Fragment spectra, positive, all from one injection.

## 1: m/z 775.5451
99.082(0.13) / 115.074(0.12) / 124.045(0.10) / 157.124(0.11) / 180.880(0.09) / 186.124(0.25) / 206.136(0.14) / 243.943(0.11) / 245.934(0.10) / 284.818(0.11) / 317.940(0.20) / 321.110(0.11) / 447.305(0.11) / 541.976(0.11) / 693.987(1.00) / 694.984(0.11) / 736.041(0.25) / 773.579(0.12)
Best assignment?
Tentative composition C45H77NO7P+. The selected precursor is its M+1 isotope peak. Elutes at 12.0 min.

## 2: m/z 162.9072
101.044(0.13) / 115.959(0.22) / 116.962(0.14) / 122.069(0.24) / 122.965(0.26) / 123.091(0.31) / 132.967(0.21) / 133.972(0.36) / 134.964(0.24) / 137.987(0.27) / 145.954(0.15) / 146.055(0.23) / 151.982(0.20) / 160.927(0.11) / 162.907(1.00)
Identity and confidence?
Likely inorganic or metal-containing ion. Elutes at 12.6 min.

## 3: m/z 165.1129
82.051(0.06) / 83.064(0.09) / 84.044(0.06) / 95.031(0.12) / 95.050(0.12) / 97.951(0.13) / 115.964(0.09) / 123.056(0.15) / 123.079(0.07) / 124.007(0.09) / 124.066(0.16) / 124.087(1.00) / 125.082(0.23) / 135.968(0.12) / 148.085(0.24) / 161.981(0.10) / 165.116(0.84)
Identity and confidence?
Candidate ion formulas, none certain: C8H13N4+ (33% of fragment height). If right, neutral C8H12N4, [M+H]+. If C8H13N4+: fragment formulas: 125.082 C5H9N4+, 124.087 C6H10N3+. Elutes at 12.6 min.

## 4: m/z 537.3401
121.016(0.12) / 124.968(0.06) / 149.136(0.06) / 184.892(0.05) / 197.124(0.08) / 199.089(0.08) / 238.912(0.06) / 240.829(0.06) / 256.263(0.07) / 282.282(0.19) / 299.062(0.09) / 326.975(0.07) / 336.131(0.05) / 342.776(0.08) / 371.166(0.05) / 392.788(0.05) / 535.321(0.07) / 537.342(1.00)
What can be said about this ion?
No annotation. Elutes at 12.6 min.

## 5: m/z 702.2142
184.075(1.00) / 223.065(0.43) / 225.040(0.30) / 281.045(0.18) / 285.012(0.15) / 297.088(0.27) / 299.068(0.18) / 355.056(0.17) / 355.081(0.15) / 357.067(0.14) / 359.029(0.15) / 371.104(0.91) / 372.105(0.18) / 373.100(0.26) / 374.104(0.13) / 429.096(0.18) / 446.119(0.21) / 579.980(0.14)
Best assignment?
Likely siloxane background ion. A better scan would help confirm this. Elutes at 12.0 min.

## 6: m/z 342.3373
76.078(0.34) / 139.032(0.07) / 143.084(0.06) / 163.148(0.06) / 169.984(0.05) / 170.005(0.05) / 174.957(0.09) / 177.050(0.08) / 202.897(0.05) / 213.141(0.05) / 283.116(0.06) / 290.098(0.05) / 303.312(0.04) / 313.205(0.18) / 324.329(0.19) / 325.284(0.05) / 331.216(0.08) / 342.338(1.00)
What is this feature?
Tentative composition C21H44NO2+. Elutes at 10.1 min.

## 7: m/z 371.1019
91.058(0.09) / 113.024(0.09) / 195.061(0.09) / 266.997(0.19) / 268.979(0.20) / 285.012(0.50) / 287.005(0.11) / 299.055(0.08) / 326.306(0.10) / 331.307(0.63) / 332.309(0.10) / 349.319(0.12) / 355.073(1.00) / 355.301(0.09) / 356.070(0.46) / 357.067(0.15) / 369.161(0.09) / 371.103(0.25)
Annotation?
Small ions: 113.024 C5H5O3+. Elutes at 10.3 min.

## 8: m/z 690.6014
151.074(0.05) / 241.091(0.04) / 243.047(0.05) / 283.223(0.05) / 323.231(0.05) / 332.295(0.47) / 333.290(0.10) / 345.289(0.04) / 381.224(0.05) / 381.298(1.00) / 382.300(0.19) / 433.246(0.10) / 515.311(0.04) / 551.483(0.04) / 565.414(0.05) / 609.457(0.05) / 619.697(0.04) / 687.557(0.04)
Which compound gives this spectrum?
Tentative composition C43H80NO5+. Elutes at 10.5 min.

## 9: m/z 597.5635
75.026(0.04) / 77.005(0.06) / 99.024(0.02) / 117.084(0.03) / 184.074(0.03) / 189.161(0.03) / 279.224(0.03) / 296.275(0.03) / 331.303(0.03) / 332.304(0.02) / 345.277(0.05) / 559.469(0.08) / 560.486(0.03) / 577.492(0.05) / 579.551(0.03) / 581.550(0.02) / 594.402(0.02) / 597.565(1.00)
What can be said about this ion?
Unknown. Elutes at 11.1 min.

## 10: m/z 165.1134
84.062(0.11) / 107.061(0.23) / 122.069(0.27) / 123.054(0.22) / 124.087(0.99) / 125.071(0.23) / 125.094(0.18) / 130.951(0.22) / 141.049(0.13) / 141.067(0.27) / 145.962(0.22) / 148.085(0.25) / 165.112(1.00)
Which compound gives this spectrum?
Candidate ion formulas, none certain: C8H13N4+ (24% of fragment height). Small ions: 124.087 C6H10N3+, 107.061 C6H7N2+. Elutes at 12.1 min.

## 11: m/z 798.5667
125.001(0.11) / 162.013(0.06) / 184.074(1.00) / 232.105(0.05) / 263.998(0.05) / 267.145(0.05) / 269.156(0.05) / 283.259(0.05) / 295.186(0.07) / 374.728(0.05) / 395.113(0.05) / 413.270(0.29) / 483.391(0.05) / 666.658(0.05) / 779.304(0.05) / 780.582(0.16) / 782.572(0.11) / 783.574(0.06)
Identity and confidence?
Main product ions: 269.156 C18H21O2+, 184.074 C5H15NO4P+, 125.001 C2H6O4P+. Ion C44H81NO9P+, likely [M+H]+ of C44H80NO9P; structure open. Class: Glycerophospholipids. Elutes at 11.5 min.

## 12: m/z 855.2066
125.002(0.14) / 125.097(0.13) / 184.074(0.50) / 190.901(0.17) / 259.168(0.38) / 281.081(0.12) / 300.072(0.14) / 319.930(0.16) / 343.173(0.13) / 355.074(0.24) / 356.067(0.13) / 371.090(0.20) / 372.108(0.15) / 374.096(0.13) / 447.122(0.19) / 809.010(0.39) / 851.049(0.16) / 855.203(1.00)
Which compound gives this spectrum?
Small ions: 125.097 C8H13O+. Elutes at 12.3 min.

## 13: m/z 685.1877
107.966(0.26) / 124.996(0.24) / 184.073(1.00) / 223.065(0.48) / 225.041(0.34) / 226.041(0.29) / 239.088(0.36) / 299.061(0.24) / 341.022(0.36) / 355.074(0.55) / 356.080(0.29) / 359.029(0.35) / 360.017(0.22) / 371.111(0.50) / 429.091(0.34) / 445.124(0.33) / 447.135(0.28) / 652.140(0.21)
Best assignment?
Likely siloxane background ion. A better scan would help confirm this. Elutes at 12.0 min.

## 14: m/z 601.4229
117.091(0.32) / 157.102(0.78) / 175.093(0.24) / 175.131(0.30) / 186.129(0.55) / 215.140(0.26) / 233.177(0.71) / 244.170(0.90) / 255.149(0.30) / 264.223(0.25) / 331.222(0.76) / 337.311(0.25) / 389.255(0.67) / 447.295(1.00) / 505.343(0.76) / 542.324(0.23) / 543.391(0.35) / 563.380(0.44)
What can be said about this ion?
Small ions: 157.102 C12H13+, 117.091 C6H13O2+. Elutes at 10.2 min.

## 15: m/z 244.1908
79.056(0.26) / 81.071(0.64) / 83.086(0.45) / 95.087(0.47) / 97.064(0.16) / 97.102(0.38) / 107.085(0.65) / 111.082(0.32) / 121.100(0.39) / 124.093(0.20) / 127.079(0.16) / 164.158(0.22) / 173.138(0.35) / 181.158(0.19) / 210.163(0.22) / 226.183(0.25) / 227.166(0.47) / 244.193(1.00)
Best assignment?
Peaks explained: 107.085 C8H11+, 81.071 C6H9+. Ion formula C13H26NO3+; adduct and structure open. Elutes at 10.3 min.

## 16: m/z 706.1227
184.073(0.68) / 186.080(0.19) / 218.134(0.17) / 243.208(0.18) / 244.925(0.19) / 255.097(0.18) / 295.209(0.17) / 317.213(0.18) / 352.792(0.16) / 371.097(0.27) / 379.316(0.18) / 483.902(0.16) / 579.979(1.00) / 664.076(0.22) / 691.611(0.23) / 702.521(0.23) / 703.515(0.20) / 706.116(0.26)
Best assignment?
Neutral losses: C3H6 to 664.076. Elutes at 12.1 min.

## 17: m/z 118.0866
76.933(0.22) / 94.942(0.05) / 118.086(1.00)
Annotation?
Ion formula C5H12NO2+; adduct and structure open. A better scan would help confirm this. Elutes at 11.8 min.

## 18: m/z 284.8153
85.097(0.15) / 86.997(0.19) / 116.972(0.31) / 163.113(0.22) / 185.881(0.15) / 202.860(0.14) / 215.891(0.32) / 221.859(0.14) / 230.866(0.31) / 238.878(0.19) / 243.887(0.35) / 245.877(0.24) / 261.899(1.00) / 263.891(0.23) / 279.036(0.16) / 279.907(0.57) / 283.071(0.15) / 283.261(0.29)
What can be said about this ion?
Likely inorganic or metal-containing ion. Elutes at 11.9 min.

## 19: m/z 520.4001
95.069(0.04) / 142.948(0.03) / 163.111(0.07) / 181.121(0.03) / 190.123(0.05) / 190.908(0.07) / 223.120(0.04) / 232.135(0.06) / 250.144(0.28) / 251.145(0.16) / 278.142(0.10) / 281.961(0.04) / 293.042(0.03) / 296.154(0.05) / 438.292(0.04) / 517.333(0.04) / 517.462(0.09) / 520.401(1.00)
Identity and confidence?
Assigned ions: 250.144 C14H20NO3+, 232.135 C14H18NO2+. Tentative composition C31H54NO5+. Elutes at 12.0 min.

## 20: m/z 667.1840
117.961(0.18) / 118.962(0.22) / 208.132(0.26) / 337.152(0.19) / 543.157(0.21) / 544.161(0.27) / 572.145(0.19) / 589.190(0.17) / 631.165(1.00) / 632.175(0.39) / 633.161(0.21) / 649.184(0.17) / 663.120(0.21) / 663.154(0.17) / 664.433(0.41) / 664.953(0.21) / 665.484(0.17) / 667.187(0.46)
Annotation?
Fragments: 589.190 C27H34NaO13+, 337.152 C14H25O9+. Tentative composition C28H36NaO17+. Elutes at 11.0 min.

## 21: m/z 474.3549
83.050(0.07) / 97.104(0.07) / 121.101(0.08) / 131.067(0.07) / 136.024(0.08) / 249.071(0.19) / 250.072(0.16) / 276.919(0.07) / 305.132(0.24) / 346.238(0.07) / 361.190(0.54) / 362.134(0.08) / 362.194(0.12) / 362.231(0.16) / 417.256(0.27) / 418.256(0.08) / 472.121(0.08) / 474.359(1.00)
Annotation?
Small ions: 121.101 C9H13+, 83.050 C5H7O+. Elutes at 11.5 min.

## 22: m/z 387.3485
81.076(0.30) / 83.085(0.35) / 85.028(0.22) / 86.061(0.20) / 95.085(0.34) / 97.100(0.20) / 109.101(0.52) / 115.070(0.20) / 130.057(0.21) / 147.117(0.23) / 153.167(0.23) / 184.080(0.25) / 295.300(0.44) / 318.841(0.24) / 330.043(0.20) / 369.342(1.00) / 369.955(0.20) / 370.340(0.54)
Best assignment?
Small ions: 147.117 C11H15+, 109.101 C8H13+, 95.085 C7H11+, 86.061 C4H8NO+, 85.028 C4H5O2+. Elutes at 11.4 min.

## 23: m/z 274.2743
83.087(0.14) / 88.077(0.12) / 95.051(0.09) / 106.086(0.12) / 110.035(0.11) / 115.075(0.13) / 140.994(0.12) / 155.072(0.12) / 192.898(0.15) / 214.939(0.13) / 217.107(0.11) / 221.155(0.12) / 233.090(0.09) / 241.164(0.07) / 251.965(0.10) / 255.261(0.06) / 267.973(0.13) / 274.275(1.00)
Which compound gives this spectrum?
Main product ions: 115.075 C6H11O2+, 106.086 C4H12NO2+. Tentative composition C16H36NO2+. Elutes at 10.2 min.

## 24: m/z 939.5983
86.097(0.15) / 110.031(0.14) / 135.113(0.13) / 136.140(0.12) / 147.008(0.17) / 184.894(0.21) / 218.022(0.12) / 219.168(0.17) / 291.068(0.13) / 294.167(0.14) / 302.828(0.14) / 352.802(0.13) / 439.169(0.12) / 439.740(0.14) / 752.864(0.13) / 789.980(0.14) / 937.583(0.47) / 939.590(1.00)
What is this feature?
Small ions: 135.113 C5H15N2O2+, 86.097 C5H12N+. Possible markers: 86.097 (leucine or isoleucine immonium). Elutes at 12.3 min.

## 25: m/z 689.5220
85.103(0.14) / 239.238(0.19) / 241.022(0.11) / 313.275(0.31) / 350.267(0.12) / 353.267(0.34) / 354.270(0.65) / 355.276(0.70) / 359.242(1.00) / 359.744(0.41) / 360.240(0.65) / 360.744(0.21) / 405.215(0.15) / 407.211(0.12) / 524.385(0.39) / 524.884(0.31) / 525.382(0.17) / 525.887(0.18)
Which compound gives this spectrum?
Candidate ion formulas, none certain: C37H74N2O7P+ (71% of fragment height). Elutes at 9.4 min.

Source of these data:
Mass spectrometer: maXis 4G
Study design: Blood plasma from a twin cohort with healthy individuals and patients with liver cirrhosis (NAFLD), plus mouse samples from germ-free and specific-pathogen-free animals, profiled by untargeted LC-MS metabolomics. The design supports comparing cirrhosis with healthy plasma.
Run type: blank
Data set: Nobel twin study blood plasma
